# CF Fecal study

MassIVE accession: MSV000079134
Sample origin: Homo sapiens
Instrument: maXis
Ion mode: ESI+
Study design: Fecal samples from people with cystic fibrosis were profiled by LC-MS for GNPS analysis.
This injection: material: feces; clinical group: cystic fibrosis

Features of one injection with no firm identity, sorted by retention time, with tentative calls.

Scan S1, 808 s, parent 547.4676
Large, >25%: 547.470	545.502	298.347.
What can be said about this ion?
Tentative composition C33H64NaO4+. This ion alone may not settle the call. Some main peaks are unassigned, so the spectrum may be mixed.

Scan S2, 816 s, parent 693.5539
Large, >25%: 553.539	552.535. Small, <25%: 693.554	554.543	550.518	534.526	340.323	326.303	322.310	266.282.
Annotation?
Likely the lipid PE-Cer 35:0;O3 (C37H77N2O7P, [M+H]+). Estimated probability 0.89.
Annotated peaks: 322.310: C21H40NO+; 340.323: C21H42NO2+; 534.526: C35H68NO2+; 550.518: C35H68NO3+; 552.535: C35H70NO3+; 693.554: precursor

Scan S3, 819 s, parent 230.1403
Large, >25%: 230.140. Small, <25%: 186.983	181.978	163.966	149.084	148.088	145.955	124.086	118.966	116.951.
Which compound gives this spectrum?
Ion formula C12H16N5+; adduct and structure open. This scan alone may not settle the call.

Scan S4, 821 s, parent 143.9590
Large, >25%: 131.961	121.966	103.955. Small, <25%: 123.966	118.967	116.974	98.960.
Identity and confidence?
Likely inorganic or metal-containing ion. Estimated probability 0.80.

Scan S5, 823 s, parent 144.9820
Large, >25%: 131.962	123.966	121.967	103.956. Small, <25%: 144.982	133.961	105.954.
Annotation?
Likely inorganic or metal-containing ion. Estimated probability 0.80.
